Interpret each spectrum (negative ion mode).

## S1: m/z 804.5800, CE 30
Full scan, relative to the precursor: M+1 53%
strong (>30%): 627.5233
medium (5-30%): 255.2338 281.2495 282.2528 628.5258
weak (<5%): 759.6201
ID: Best ion formula, uncertain: C43H83NO10P-. Estimated probability 0.64. RT 7.4 min.
Peaks:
m/z 255.2338 C16H31O2-
m/z 281.2495 C18H33O2-
m/z 627.5233 C37H71O7-

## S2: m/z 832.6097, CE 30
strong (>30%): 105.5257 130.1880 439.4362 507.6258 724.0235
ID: Best ion formula, uncertain: C45H87NO10P-. A better scan would help confirm this. Much of the strong signal is not assigned to this ion. The spectrum may be mixed. RT 7.5 min.

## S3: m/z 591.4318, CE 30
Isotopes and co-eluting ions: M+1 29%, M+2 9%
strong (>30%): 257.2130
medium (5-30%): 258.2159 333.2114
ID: Formula candidates: C34H60N2O4P-, score 0.09. RT 7.1 min.

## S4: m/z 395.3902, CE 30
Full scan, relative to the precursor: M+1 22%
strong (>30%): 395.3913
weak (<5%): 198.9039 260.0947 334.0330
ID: The ion is C26H51O2-. RT 7.1 min.

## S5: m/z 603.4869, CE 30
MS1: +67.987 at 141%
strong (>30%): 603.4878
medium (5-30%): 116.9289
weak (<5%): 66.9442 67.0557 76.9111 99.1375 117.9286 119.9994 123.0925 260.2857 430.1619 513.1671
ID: No annotation. RT 7.4 min.

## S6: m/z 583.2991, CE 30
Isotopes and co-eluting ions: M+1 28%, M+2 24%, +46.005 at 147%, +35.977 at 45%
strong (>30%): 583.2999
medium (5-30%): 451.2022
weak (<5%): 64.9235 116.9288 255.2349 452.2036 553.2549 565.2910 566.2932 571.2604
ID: Precursor loses H2O to 565.2910. Formula candidates: C27H43N4O10-, score 0.28; C25H48N2O11P-, score 0.08. RT 7.4 min.

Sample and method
MS platform: Thermo Orbitrap Exploris 120
Run details: method: negative ion mode; treatment: thermophilic isolate inoculated, 55 C for 48 hours; group: thermophile; material: sterilized milk culture; strain: isolate FR1; chromatography: Reversed phase; ACQUITY UPLC HSS T3 (150 x 2.1mm,1.8um)
Data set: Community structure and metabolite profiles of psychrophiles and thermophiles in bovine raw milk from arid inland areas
